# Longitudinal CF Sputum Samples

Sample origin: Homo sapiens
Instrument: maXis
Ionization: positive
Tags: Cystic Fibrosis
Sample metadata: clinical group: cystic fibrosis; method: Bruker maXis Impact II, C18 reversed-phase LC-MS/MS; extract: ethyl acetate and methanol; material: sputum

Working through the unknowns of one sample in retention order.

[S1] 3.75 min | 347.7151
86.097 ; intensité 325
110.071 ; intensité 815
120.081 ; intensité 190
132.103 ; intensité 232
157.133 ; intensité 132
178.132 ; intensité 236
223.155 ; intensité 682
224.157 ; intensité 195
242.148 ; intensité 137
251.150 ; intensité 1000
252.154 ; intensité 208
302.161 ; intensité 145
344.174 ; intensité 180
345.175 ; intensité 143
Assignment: By mass alone: 110.071 C5H8N3+.

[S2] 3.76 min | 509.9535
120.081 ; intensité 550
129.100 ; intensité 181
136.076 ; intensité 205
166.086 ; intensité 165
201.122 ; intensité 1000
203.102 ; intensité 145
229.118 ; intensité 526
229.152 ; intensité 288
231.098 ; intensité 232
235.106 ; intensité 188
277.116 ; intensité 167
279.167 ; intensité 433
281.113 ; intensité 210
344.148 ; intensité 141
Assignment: By mass alone: 166.086 C9H12NO2+.

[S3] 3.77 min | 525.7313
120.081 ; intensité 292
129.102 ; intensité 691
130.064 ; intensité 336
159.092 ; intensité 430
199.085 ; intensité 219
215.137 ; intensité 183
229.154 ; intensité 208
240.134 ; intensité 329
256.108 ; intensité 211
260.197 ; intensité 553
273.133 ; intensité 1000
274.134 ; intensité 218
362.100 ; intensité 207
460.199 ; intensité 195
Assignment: By mass alone: 129.102 C6H13N2O+.

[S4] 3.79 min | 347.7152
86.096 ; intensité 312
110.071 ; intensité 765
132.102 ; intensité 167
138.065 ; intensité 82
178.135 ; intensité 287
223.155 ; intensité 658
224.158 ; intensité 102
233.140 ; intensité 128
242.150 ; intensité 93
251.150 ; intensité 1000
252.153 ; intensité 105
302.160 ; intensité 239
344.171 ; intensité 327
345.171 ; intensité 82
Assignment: By mass alone: 132.102 C6H14NO2+, 110.071 C5H8N3+, 86.096 C5H12N+.

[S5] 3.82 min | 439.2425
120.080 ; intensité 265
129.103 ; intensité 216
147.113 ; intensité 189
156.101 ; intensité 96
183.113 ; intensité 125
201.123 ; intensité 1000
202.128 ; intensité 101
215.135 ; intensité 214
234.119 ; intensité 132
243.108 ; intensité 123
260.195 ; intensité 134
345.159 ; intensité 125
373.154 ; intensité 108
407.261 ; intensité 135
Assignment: Best ion formula, uncertain: C22H35N2O7+. A better scan would help confirm this.
Fragment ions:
  120.080 C8H10N+
  129.103 C6H13N2O+
  147.113 C6H15N2O2+
  156.101 C8H14NO2+
  183.113 C9H15N2O2+
  201.123 C9H17N2O3+

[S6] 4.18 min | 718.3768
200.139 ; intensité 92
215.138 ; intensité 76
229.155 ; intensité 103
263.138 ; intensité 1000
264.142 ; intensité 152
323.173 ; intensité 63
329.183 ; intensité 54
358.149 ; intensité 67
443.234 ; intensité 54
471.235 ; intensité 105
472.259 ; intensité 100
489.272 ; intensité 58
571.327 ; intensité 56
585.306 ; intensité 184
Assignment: Best ion formula, uncertain: C34H52N7O10+. A better scan would help confirm this.
Fragment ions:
  200.139 C9H18N3O2+
  215.138 C10H19N2O3+
  263.138 C14H19N2O3+
  443.234 C16H35N4O10+
  471.235 C27H35O7+
  472.259 C17H38N5O10+

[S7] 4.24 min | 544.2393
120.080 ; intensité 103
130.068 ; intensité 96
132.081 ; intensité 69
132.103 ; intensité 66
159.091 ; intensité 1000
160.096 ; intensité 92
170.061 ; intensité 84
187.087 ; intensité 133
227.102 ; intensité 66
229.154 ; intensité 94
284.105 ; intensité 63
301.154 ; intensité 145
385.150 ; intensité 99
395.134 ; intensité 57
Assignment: C26H34N5O8+; most likely C26H33N5O8 as [M+H]+. No structure assigned.
Fragment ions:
  120.080 C8H10N+
  159.091 C10H11N2+
  187.087 C11H11N2O+
  227.102 C10H15N2O4+
  229.154 C11H21N2O3+
  301.154 C17H21N2O3+
  385.150 C19H21N4O5+
  395.134 C20H19N4O5+

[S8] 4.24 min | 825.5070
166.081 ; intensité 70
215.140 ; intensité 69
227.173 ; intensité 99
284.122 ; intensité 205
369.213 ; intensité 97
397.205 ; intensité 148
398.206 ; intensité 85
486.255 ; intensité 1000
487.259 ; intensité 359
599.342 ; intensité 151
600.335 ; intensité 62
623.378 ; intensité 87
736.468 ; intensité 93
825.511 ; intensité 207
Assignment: Best ion formula, uncertain: C39H69N8O11+.
Fragment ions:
  166.081 C4H12N3O4+
  284.122 C10H16N6O4+•
  369.213 C18H25N8O+
  397.205 C17H33O10+
  398.206 C22H28N3O4+
  486.255 C21H36N5O8+
  599.342 C31H51O11+
  825.511 precursor

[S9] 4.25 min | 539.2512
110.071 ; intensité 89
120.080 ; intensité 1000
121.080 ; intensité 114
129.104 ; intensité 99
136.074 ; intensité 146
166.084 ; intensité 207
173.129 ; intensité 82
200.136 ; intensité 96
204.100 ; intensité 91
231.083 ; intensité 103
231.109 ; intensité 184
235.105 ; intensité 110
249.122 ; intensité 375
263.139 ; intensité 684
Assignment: By mass alone: 120.080 C8H10N+, 110.071 C5H8N3+.

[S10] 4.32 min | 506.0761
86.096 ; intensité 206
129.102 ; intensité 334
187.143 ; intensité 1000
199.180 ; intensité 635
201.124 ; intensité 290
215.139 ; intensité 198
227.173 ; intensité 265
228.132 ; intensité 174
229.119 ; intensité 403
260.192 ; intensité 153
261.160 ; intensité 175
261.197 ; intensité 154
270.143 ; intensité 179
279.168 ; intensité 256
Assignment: By mass alone: 86.096 C5H12N+.

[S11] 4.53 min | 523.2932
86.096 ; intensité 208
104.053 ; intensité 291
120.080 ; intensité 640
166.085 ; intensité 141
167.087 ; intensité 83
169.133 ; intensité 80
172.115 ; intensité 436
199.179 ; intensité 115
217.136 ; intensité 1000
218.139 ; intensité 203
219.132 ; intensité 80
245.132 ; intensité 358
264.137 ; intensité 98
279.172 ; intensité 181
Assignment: C26H43N4O5S+; most likely C26H42N4O5S as [M+H]+. No structure assigned. A better scan would help confirm this.
Fragment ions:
  86.096 C5H12N+
  104.053 C4H10NS+
  120.080 C8H10N+
  166.085 C9H12NO2+
  169.133 C9H17N2O+
  172.115 C9H18NS+
  199.179 C11H23N2O+
  217.136 C10H21N2OS+
  219.132 C9H19N2O4+

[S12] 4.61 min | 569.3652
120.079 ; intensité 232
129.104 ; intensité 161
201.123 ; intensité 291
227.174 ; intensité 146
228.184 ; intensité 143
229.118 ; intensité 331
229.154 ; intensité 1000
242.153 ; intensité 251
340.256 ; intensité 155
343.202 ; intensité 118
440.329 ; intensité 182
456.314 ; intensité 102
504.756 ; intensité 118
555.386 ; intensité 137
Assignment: Best ion formula, uncertain: C27H49N6O7+. A better scan would help confirm this.
Fragment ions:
  201.123 C9H17N2O3+
  229.118 C10H17N2O4+
  229.154 C11H21N2O3+
  242.153 C16H20NO+

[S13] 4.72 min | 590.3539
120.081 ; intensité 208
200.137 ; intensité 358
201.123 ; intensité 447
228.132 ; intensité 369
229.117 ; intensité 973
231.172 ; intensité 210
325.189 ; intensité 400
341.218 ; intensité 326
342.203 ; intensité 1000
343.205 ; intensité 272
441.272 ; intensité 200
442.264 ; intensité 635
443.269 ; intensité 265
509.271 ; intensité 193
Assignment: Unknown.

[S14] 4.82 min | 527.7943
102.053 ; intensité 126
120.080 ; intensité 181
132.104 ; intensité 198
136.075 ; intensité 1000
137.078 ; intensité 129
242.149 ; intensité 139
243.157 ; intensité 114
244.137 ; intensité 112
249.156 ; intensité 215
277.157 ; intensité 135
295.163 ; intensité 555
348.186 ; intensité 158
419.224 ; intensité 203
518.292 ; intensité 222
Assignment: By mass alone: 136.075 C8H10NO+, 120.080 C8H10N+.

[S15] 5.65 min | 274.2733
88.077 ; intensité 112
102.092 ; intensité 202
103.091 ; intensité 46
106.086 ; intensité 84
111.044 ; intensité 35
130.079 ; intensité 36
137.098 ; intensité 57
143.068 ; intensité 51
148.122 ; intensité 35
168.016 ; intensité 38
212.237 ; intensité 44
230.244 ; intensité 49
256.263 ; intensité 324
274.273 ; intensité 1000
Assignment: [M+H]+ of C16H35NO2; a weak lead is Lauryldiethanolamine, CCCCCCCCCCCCN(CCO)CCO or something close to it.
Structure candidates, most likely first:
  Lauryldiethanolamine, CCCCCCCCCCCCN(CCO)CCO as [M+H]+ (33%)
  Palmitic acid, CCCCCCCCCCCCCCCC(=O)O as [M+NH4]+ (27%)
  Methyl pentadecanoate, CCCCCCCCCCCCCCC(=O)OC as [M+NH4]+ (4%)
  none of these (36%)
Fragment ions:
  102.092 C5H12NO+
  106.086 C4H12NO2+
  212.237 C14H30N+ (C2H6O2 lost)
  256.263 C16H34NO+ (H2O lost)
  274.273 precursor

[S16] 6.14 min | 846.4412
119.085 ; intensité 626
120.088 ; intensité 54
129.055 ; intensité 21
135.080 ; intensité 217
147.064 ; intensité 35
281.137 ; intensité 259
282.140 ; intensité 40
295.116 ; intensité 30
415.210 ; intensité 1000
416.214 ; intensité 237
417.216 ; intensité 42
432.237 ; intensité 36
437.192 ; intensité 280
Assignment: Best ion formula, uncertain: C48H64NO12+. This ion alone may not settle the call.
Fragment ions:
  119.085 C9H11+
  135.080 C9H11O+
  281.137 C15H21O5+
  415.210 C24H31O6+

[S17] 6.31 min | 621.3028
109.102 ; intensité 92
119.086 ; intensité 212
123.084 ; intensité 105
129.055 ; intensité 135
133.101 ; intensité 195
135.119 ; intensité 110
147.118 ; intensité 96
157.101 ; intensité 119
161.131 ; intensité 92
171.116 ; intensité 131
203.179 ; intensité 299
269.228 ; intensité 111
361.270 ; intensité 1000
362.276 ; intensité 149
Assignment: The ion is C29H50O12P+. A better scan would help confirm this.

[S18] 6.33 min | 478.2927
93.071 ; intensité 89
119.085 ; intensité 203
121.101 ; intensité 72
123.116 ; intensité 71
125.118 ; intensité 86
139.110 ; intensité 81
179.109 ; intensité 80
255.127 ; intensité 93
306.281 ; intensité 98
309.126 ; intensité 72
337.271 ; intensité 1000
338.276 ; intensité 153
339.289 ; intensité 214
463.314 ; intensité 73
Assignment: Best ion formula, uncertain: C23H45NO7P+.

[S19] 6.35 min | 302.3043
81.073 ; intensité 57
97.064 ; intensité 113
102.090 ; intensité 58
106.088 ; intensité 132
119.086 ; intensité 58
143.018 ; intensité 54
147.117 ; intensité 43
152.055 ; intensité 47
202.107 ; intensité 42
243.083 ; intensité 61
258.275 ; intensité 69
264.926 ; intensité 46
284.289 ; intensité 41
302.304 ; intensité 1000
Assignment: C18H40NO2+; most likely C18H39NO2 as [M+H]+. No structure assigned.

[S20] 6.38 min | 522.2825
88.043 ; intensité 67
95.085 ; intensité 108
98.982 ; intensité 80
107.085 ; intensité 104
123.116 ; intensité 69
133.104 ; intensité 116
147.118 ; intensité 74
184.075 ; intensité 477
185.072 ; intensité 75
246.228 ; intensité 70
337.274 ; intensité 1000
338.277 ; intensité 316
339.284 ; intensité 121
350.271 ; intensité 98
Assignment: The ion is C24H45NO9P+.

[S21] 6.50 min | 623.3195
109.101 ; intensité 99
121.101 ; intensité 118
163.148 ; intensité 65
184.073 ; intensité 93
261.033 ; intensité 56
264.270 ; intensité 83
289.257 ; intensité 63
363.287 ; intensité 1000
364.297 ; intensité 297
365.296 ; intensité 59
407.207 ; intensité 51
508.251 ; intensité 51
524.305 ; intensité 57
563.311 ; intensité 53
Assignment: Best ion formula, uncertain: C29H52O12P+. A better scan would help confirm this.

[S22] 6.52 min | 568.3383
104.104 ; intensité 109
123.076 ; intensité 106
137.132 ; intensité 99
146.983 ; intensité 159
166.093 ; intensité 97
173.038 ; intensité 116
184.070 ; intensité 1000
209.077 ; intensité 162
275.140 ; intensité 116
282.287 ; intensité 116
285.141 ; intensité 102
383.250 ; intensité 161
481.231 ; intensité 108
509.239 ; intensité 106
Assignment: The ion is C30H51NO7P+. A better scan would help confirm this.

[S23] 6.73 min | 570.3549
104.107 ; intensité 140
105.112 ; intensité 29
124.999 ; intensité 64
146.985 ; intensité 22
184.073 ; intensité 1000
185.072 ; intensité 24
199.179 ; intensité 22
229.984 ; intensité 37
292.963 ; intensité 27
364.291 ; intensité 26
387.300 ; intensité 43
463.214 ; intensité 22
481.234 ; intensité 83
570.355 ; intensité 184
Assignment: Tentatively the lipid LPC 22:5 (C30H52NO7P, [M+H]+).
Fragment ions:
  104.107 C5H14NO+
  124.999 C2H6O4P+
  184.073 C5H15NO4P+
  387.300 C22H44O3P+
  570.355 precursor

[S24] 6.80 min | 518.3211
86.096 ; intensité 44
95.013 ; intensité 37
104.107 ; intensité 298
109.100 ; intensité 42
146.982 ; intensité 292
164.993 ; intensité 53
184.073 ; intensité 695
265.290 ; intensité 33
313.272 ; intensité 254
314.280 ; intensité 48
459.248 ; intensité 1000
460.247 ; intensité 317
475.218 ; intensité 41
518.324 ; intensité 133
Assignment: The ion is C24H50NNaO7P+. Likely class: Glycerophospholipids.
Fragment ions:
  86.096 C5H12N+
  104.107 C5H14NO+
  109.100 C8H13+
  146.982 C2H5NaO4P+
  313.272 C19H37O3+
  518.324 precursor

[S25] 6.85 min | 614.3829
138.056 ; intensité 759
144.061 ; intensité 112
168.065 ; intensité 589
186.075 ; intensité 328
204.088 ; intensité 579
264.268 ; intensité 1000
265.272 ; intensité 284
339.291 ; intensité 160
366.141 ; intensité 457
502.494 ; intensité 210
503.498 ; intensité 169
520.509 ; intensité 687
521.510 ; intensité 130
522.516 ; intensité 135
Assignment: By mass alone: 168.065 C8H10NO3+.

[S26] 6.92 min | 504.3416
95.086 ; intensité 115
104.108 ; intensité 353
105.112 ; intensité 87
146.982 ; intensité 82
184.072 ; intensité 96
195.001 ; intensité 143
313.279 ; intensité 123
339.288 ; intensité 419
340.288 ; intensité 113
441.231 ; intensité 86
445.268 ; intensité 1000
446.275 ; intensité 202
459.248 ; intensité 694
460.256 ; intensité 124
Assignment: C24H52NNaO6P+; most likely C24H52NO6P as [M+Na]+. No structure assigned.
Fragment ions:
  95.086 C7H11+
  104.108 C5H14NO+
  146.982 C2H5NaO4P+
  195.001 C3H9NaO6P+
  339.288 C21H39O3+
  445.268 C21H43NaO6P+ (C3H9N lost)

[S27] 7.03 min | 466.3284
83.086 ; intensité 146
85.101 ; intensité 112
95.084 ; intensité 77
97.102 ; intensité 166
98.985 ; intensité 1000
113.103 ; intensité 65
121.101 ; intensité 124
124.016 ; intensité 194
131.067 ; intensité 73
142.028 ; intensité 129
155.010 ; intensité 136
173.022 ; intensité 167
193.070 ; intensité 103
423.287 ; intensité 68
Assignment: Best ion formula, uncertain: C23H49NO6P+.

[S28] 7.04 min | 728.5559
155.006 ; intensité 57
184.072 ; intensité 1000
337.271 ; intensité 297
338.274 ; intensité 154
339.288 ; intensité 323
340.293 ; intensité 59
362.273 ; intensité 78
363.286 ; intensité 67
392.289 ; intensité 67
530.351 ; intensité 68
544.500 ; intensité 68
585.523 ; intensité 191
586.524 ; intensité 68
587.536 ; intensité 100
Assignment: Best ion formula, uncertain: C41H79NO7P+.
Fragment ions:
  184.072 C5H15NO4P+
  339.288 C21H39O3+
  585.523 C39H69O3+
  587.536 C39H71O3+

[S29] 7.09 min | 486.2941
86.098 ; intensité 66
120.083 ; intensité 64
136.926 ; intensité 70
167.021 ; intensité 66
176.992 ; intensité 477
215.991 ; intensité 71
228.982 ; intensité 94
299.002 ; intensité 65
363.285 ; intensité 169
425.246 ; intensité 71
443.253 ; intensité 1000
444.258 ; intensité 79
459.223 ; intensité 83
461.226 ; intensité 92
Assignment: The ion is C23H46NNaO6P+.
